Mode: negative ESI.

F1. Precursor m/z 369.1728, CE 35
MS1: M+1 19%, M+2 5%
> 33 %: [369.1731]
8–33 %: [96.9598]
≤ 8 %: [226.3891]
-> [M-H]- of C19H30O5S; a weak lead is epiandrosterone sulfate, CC12CCC3C(CCC4CC(OS(=O)(=O)O)CCC43C)C1CCC2=O or something close to it. This scan alone may not settle the call. Estimated probability 0.61. Observed at 8.6 min.
Chance of each structure for C19H30O5S [M-H]-: epiandrosterone sulfate, CC12CCC3C(CCC4CC(OS(=O)(=O)O)CCC43C)C1CCC2=O: 0.45 | 4-androsten-3beta,17beta-diol 17-sulfate, CC12CCC(O)C=C1CCC1C2CCC2(C)C(OS(=O)(=O)O)CCC12: 0.13 | CC12CCC3C(CCC4=CCCCC43C)C1C(O)(OS(=O)(=O)O)CC2: 0.06 | something else: 0.36
Peak assignments: 369.1731: precursor | 96.9598: HO4S-

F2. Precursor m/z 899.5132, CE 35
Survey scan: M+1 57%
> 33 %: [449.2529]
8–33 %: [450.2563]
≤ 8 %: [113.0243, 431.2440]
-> Best ion formula, uncertain: C50H75O14-. Estimated probability 0.57. Observed at 8.6 min.
Peak assignments: 449.2529: C25H37O7-

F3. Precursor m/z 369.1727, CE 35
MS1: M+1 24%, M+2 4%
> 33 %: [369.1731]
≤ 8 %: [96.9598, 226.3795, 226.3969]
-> [M-H]- of C19H30O5S; best candidate, uncertain: epiandrosterone sulfate, CC12CCC3C(CCC4CC(OS(=O)(=O)O)CCC43C)C1CCC2=O. This scan alone may not settle the call. Estimated probability 0.57. Observed at 8.6 min.
Chance of each structure for C19H30O5S [M-H]-: epiandrosterone sulfate, CC12CCC3C(CCC4CC(OS(=O)(=O)O)CCC43C)C1CCC2=O: 0.57 | 4-androsten-3beta,17beta-diol 17-sulfate, CC12CCC(O)C=C1CCC1C2CCC2(C)C(OS(=O)(=O)O)CCC12: 0.15 | CC12CCCC1C1CC=C3CC(OS(=O)(=O)O)CC(O)C3(C)C1CC2: 0.03 | something else: 0.25
Peak assignments: 369.1731: precursor | 96.9598: HO4S-

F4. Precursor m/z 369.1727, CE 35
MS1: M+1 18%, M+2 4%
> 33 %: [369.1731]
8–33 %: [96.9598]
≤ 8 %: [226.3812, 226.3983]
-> [M-H]- of C19H30O5S; best candidate, uncertain: epiandrosterone sulfate, CC12CCC3C(CCC4CC(OS(=O)(=O)O)CCC43C)C1CCC2=O. This scan alone may not settle the call. Estimated probability 0.57. Observed at 8.7 min.
Chance of each structure for C19H30O5S [M-H]-: epiandrosterone sulfate, CC12CCC3C(CCC4CC(OS(=O)(=O)O)CCC43C)C1CCC2=O: 0.57 | 4-androsten-3beta,17beta-diol 17-sulfate, CC12CCC(O)C=C1CCC1C2CCC2(C)C(OS(=O)(=O)O)CCC12: 0.15 | CC12CCCC1C1CC=C3CC(OS(=O)(=O)O)CC(O)C3(C)C1CC2: 0.03 | something else: 0.25
Peak assignments: 369.1731: precursor | 96.9598: HO4S-

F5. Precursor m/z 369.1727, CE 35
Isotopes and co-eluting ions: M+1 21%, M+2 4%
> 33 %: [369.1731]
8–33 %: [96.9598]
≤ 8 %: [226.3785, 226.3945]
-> [M-H]- of C19H30O5S; best candidate, uncertain: epiandrosterone sulfate, CC12CCC3C(CCC4CC(OS(=O)(=O)O)CCC43C)C1CCC2=O. This scan alone may not settle the call. Estimated probability 0.57. Observed at 8.7 min.
Chance of each structure for C19H30O5S [M-H]-: epiandrosterone sulfate, CC12CCC3C(CCC4CC(OS(=O)(=O)O)CCC43C)C1CCC2=O: 0.57 | 4-androsten-3beta,17beta-diol 17-sulfate, CC12CCC(O)C=C1CCC1C2CCC2(C)C(OS(=O)(=O)O)CCC12: 0.15 | CC12CCCC1C1CC=C3CC(OS(=O)(=O)O)CC(O)C3(C)C1CC2: 0.03 | something else: 0.25
Peak assignments: 369.1731: precursor | 96.9598: HO4S-

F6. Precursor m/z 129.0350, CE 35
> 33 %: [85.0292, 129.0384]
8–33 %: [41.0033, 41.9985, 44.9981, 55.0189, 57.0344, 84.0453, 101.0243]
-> Unknown. Observed at 8.7 min.

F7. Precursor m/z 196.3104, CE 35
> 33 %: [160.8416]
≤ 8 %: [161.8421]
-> Likely inorganic or metal-containing ion. Estimated probability 0.80. Observed at 9.4 min.

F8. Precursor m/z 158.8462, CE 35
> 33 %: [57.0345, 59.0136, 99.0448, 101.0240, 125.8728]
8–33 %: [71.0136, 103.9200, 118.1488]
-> No annotation. The spectrum may be mixed. Observed at 9.8 min.

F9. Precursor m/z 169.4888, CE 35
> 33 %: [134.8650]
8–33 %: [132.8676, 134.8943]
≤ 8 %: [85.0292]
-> Likely inorganic or metal-containing ion. Estimated probability 0.80. Observed at 9.9 min.

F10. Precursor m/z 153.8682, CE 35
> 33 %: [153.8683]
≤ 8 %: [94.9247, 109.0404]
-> Likely inorganic or metal-containing ion. This scan alone may not settle the call. Estimated probability 0.78. Observed at 10.2 min.

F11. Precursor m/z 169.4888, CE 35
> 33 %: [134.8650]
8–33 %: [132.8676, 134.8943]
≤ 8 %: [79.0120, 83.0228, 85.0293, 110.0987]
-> Likely inorganic or metal-containing ion. Estimated probability 0.80. Observed at 10.3 min.

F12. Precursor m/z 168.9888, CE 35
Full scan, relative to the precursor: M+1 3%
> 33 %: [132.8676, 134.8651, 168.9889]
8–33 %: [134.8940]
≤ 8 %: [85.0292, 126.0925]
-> Likely inorganic or metal-containing ion. Estimated probability 0.80. Observed at 10.3 min.

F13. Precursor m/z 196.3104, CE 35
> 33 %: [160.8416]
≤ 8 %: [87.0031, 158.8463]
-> Likely inorganic or metal-containing ion. Estimated probability 0.80. Observed at 10.3 min.

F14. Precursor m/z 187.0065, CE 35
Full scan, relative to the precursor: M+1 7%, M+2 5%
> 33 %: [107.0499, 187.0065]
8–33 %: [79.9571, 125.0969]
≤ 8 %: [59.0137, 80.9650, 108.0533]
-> Likely p-Cresol sulfate, Cc1ccc(OS(=O)(=O)O)cc1 (C7H8O4S, [M-H]-). Likely class: Organic sulfuric acids and derivatives. Estimated probability 0.73. Observed at 10.3 min.
Chance of each structure for C7H8O4S [M-H]-: p-Cresol sulfate, Cc1ccc(OS(=O)(=O)O)cc1: 0.73 | o-cresol sulfate, Cc1ccccc1OS(=O)(=O)O: 0.05 | something else: 0.22
Peak assignments: 187.0065: precursor | 107.0499: C7H7O- | 80.9650: HO3S-

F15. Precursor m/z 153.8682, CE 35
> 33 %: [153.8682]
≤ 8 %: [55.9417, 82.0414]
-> Likely inorganic or metal-containing ion. This scan alone may not settle the call. Estimated probability 0.78. Observed at 10.4 min.

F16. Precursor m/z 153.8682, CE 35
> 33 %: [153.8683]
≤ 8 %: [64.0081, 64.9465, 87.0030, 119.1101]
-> Likely inorganic or metal-containing ion. This scan alone may not settle the call. Estimated probability 0.78. Observed at 10.5 min.

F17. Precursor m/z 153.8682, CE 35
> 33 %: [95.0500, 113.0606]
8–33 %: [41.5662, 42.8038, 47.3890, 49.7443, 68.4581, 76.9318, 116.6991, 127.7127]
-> Likely inorganic or metal-containing ion. This scan alone may not settle the call. Estimated probability 0.78. Observed at 10.5 min.

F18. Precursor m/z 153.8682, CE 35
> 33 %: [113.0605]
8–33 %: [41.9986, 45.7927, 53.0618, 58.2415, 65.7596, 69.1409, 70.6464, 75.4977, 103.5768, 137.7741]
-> Likely inorganic or metal-containing ion. This scan alone may not settle the call. Estimated probability 0.78. Observed at 10.5 min.

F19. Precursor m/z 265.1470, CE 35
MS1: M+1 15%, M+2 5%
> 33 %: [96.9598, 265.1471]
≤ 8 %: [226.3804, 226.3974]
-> [M-H]- of C12H26O4S; a weak lead is Dodecyl sulfate, CCCCCCCCCCCCOS(=O)(=O)O or something close to it. This scan alone may not settle the call. Estimated probability 0.62. Observed at 10.9 min.
Chance of each structure for C12H26O4S [M-H]-: Dodecyl sulfate, CCCCCCCCCCCCOS(=O)(=O)O: 0.62 | something else: 0.38
Peak assignments: 265.1471: precursor | 96.9598: HO4S-

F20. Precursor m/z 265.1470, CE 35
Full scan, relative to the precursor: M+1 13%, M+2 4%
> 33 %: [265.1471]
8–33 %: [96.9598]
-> [M-H]- of C12H26O4S; a weak lead is Dodecyl sulfate, CCCCCCCCCCCCOS(=O)(=O)O or something close to it. Likely class: Organic sulfuric acids and derivatives. This scan alone may not settle the call. Estimated probability 0.62. Observed at 10.9 min.
Chance of each structure for C12H26O4S [M-H]-: Dodecyl sulfate, CCCCCCCCCCCCOS(=O)(=O)O: 0.62 | something else: 0.38
Peak assignments: 265.1471: precursor | 96.9598: HO4S-

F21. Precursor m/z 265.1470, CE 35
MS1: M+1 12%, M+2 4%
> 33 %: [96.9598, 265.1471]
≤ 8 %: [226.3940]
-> [M-H]- of C12H26O4S; a weak lead is Dodecyl sulfate, CCCCCCCCCCCCOS(=O)(=O)O or something close to it. Likely class: Organic sulfuric acids and derivatives. This scan alone may not settle the call. Estimated probability 0.62. Observed at 10.9 min.
Chance of each structure for C12H26O4S [M-H]-: Dodecyl sulfate, CCCCCCCCCCCCOS(=O)(=O)O: 0.62 | something else: 0.38
Peak assignments: 265.1471: precursor | 96.9598: HO4S-

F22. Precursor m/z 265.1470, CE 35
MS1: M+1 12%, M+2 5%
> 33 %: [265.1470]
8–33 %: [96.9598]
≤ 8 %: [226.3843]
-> [M-H]- of C12H26O4S; a weak lead is Dodecyl sulfate, CCCCCCCCCCCCOS(=O)(=O)O or something close to it. Likely class: Organic sulfuric acids and derivatives. This scan alone may not settle the call. Estimated probability 0.62. Observed at 10.9 min.
Chance of each structure for C12H26O4S [M-H]-: Dodecyl sulfate, CCCCCCCCCCCCOS(=O)(=O)O: 0.62 | something else: 0.38
Peak assignments: 265.1470: precursor | 96.9598: HO4S-

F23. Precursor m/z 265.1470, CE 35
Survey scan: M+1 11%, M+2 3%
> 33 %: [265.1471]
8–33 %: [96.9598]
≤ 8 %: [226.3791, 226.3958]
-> [M-H]- of C12H26O4S; a weak lead is Dodecyl sulfate, CCCCCCCCCCCCOS(=O)(=O)O or something close to it. This scan alone may not settle the call. Estimated probability 0.62. Observed at 11.0 min.
Chance of each structure for C12H26O4S [M-H]-: Dodecyl sulfate, CCCCCCCCCCCCOS(=O)(=O)O: 0.62 | something else: 0.38
Peak assignments: 265.1471: precursor | 96.9598: HO4S-

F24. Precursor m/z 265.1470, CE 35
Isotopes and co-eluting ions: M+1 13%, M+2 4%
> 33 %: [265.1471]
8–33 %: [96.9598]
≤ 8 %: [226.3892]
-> [M-H]- of C12H26O4S; a weak lead is Dodecyl sulfate, CCCCCCCCCCCCOS(=O)(=O)O or something close to it. Likely class: Organic sulfuric acids and derivatives. This scan alone may not settle the call. Estimated probability 0.62. Observed at 11.0 min.
Chance of each structure for C12H26O4S [M-H]-: Dodecyl sulfate, CCCCCCCCCCCCOS(=O)(=O)O: 0.62 | something else: 0.38
Peak assignments: 265.1471: precursor | 96.9598: HO4S-

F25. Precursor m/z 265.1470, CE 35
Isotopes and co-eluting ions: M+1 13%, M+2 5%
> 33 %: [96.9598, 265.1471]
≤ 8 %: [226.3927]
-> [M-H]- of C12H26O4S; a weak lead is Dodecyl sulfate, CCCCCCCCCCCCOS(=O)(=O)O or something close to it. Likely class: Organic sulfuric acids and derivatives. This scan alone may not settle the call. Estimated probability 0.62. Observed at 11.0 min.
Chance of each structure for C12H26O4S [M-H]-: Dodecyl sulfate, CCCCCCCCCCCCOS(=O)(=O)O: 0.62 | something else: 0.38
Peak assignments: 265.1471: precursor | 96.9598: HO4S-

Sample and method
Mass spectrometer: Thermo Orbitrap Exploris 480
Study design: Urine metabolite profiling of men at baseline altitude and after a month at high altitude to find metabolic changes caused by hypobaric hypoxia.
Run details: run type: pooled QC; material: Urine; chromatography: Reversed phase; ACQUITY UPLC HSS C18 (100 x 2.1mm,1.8um)
Study: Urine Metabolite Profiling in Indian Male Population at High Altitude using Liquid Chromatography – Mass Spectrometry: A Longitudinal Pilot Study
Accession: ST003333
